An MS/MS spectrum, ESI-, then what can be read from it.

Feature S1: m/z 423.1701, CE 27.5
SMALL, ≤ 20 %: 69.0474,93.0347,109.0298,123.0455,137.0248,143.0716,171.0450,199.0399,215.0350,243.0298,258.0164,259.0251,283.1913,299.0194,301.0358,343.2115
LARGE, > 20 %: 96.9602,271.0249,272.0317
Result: Small ions: 123.0455 C7H7O2-, 109.0298 C6H5O2-.

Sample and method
Source given for the study: Callistemon rigidus
MS platform: Q Exactive
Study: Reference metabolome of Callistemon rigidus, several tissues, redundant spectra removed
